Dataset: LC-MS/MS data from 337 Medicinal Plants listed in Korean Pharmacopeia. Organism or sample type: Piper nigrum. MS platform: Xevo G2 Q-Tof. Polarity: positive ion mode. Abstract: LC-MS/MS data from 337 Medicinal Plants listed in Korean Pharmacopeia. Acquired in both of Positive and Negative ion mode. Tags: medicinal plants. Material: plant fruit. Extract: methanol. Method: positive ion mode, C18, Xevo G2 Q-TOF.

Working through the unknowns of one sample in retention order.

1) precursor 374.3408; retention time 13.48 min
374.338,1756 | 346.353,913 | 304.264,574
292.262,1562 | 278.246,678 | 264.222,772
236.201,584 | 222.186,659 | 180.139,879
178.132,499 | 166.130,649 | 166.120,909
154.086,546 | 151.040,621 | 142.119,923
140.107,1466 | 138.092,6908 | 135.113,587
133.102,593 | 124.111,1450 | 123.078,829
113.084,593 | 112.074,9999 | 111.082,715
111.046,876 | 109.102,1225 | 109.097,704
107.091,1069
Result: By mass alone: 133.102 C10H13+, 109.102 C8H13+.

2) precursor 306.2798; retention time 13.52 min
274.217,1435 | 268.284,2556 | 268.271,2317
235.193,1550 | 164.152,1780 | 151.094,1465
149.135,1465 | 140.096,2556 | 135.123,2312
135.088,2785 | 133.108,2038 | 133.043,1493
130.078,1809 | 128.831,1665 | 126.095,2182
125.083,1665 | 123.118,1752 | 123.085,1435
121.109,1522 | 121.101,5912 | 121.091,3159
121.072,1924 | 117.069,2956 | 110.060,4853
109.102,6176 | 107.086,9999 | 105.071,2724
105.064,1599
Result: Tentative composition C20H36NO+.

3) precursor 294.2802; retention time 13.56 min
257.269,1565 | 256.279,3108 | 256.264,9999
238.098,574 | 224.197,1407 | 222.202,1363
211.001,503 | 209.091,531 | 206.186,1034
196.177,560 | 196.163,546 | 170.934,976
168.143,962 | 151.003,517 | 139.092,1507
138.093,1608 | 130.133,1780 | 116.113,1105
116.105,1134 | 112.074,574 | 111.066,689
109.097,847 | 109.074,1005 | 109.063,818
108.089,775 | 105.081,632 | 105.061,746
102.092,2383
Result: Tentative composition C19H36NO+.

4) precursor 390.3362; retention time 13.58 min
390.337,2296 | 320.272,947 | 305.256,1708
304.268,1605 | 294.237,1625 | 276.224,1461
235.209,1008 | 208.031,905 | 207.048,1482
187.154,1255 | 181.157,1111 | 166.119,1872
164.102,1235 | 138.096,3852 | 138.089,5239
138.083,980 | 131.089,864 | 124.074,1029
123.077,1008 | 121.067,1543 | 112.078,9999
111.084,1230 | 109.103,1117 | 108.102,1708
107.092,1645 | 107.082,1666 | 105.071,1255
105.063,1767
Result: By mass alone: 121.067 C8H9O+, 112.078 C6H10NO+, 109.103 C8H13+, 105.071 C8H9+.

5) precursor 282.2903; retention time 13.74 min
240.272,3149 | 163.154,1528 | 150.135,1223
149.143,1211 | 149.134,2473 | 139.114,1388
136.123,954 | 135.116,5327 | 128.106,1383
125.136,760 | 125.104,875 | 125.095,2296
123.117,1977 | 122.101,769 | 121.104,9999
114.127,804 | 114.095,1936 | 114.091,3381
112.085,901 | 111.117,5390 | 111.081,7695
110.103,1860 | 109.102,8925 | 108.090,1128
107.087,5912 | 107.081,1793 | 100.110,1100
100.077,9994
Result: By mass alone: 111.117 C8H15+, 109.102 C8H13+.

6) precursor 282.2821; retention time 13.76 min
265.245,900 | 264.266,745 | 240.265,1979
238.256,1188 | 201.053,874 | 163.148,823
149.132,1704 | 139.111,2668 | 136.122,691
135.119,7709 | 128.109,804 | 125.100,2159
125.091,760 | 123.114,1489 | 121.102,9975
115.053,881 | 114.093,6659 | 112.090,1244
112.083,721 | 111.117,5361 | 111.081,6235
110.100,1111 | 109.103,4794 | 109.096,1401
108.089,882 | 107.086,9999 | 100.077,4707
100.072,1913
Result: By mass alone: 109.103 C8H13+.

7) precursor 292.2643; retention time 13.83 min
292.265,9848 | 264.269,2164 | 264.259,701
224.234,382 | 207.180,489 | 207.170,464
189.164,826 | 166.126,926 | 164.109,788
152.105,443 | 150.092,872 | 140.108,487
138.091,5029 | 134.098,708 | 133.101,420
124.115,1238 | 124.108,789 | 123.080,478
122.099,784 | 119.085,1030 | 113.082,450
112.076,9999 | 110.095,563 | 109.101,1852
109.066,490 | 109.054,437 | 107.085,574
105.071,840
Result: Probably FA 14:2 amide of piperidine, C19H33NO, as [M+H]+.
Annotated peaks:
105.071 C8H9+
107.085 C8H11+
109.066 C7H9O+
109.101 C8H13+
112.076 C6H10NO+
119.085 C9H11+
122.099 C8H12N+
123.080 C8H11O+
133.101 C10H13+
134.098 C9H12N+
138.091 C8H12NO+
140.108 C8H14NO+
150.092 C9H12NO+
164.109 C10H14NO+
189.164 C14H21+
264.269 C18H34N+ (CO lost)
292.265 C19H34NO+ precursor

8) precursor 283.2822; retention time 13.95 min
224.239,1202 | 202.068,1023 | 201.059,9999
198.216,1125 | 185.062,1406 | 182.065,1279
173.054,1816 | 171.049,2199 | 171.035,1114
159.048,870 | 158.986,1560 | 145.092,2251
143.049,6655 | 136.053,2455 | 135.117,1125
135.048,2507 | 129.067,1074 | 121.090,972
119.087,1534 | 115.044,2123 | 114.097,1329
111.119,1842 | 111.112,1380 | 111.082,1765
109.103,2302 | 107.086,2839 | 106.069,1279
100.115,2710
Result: Unassigned.

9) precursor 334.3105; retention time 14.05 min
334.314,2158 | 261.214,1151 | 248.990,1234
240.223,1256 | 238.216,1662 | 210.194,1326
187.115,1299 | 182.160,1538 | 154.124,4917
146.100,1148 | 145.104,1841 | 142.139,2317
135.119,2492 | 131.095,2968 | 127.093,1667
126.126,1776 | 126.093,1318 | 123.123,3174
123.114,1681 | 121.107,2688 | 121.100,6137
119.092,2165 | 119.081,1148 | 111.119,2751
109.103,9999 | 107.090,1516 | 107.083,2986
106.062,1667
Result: Tentative composition C22H40NO+. Much of the strong signal is not assigned to this ion.

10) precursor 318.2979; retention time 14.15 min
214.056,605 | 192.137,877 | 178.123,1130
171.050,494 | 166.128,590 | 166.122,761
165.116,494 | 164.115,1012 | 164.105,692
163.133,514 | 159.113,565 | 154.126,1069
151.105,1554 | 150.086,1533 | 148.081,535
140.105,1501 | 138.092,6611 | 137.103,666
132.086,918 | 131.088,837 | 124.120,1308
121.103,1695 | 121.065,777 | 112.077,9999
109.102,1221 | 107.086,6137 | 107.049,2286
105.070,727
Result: By mass alone: 163.133 C8H19O3+. Tentative formulas, best first: C18H40NO3+ (56% of fragment height).

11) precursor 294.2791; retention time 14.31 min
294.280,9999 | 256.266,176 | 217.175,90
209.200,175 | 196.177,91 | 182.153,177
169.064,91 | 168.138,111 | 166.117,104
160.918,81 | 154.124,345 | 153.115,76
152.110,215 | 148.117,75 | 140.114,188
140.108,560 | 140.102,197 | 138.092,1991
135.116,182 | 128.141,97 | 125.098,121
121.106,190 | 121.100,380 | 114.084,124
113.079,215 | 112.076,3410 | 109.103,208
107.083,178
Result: Tentative composition C19H36NO+.
Annotated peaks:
109.103 C8H13+
112.076 C6H10NO+
138.092 C8H12NO+
140.108 C8H14NO+
154.124 C9H16NO+
256.266 C16H34NO+ (C3H2 lost)
294.280 C19H36NO+ precursor

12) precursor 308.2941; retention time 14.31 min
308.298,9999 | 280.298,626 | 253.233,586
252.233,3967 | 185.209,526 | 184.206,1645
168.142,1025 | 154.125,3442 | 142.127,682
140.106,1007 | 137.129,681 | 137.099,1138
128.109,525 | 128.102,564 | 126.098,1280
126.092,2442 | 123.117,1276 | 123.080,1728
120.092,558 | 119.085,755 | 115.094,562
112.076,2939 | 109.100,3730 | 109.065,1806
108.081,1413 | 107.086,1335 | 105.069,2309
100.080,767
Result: Probably FA 16:2 amide of isobutylamine, C20H37NO, as [M+H]+.
Annotated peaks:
105.069 C8H9+
107.086 C8H11+
108.081 C7H10N+
109.065 C7H9O+
112.076 C6H10NO+
119.085 C9H11+
123.080 C8H11O+
123.117 C9H15+
126.092 C7H12NO+
128.109 C7H14NO+
140.106 C8H14NO+
154.125 C9H16NO+
184.206 C12H26N+
252.233 C16H30NO+ (C4H8 lost)
308.298 C20H38NO+ precursor

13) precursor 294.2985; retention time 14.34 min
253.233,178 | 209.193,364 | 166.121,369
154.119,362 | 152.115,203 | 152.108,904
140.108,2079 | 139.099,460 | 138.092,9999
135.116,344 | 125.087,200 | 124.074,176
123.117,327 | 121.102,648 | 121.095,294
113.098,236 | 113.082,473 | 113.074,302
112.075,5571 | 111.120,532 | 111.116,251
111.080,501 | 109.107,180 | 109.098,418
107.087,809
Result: No annotation.

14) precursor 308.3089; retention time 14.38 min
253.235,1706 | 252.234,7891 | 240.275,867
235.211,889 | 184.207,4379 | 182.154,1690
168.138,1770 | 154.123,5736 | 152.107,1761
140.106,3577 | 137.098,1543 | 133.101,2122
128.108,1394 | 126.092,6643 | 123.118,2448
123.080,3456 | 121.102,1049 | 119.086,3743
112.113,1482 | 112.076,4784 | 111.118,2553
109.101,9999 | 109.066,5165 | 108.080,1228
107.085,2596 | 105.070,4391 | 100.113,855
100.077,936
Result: By mass alone: 123.118 C9H15+, 112.113 C7H14N+, 111.118 C8H15+, 100.113 C6H14N+.

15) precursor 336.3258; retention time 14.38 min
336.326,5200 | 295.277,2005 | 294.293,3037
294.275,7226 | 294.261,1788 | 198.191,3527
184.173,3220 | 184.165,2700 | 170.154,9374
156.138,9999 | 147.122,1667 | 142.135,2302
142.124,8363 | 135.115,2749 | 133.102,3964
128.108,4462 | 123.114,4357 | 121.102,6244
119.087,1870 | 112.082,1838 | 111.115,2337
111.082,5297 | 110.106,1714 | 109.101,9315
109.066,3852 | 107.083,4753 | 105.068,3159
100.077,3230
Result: Ion C22H42NO+, likely [M+H]+ of C22H41NO; structure open.
Annotated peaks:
100.077 C5H10NO+
109.066 C7H9O+
109.101 C8H13+
111.082 C7H11O+
119.087 C9H11+
121.102 C9H13+
128.108 C7H14NO+
133.102 C10H13+
142.124 C8H16NO+
156.138 C9H18NO+
170.154 C10H20NO+
336.326 C22H42NO+ precursor

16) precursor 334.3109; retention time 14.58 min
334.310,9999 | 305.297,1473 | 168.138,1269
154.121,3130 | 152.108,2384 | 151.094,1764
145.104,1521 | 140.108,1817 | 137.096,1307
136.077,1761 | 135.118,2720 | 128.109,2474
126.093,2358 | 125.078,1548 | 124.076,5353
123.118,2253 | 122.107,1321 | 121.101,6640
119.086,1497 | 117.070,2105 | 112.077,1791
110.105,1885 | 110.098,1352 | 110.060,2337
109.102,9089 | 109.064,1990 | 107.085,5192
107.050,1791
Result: Tentative composition C22H40NO+.
Annotated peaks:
107.050 C7H7O+
107.085 C8H11+
109.064 C7H9O+
109.102 C8H13+
110.060 C6H8NO+
110.098 C7H12N+
112.077 C6H10NO+
117.070 C9H9+
119.086 C9H11+
121.101 C9H13+
123.118 C9H15+
124.076 C7H10NO+
126.093 C7H12NO+
128.109 C7H14NO+
135.118 C10H15+
136.077 C8H10NO+
137.096 C9H13O+
140.108 C8H14NO+
152.108 C9H14NO+
334.310 C22H40NO+ precursor

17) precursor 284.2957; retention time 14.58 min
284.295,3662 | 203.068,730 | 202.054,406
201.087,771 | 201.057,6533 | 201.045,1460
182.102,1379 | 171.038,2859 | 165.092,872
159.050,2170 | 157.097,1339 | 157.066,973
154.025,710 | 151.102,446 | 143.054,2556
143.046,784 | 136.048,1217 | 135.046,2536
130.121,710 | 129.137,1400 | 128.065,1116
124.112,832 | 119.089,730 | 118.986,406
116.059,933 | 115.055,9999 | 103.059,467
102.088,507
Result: Tentative composition C18H38NO+. Much of the strong signal is not assigned to this ion.

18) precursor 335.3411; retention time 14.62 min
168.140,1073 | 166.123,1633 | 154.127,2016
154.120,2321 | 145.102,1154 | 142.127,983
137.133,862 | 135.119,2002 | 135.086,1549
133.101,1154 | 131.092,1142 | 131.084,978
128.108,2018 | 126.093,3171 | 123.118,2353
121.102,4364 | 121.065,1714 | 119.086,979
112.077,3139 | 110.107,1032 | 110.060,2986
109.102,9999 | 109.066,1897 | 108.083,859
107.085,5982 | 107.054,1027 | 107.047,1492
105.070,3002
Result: By mass alone: 126.093 C7H12NO+, 123.118 C9H15+, 119.086 C9H11+, 109.102 C8H13+, 108.083 C7H10N+.

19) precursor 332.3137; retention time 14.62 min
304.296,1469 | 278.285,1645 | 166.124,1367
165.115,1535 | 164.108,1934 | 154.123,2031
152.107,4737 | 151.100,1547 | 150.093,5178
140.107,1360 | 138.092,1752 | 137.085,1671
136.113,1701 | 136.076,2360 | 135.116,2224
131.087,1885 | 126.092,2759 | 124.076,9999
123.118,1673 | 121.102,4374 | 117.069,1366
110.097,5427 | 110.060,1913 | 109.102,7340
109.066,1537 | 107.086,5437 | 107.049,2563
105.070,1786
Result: Losses from the precursor: 3 H2O to 278.285. By mass alone: 131.087 C10H11+, 123.118 C9H15+, 121.102 C9H13+, 110.097 C7H12N+, 109.102 C8H13+, 109.066 C7H9O+, 107.086 C8H11+. Tentative formulas, best first: C19H42NO3+ (100% of fragment height).
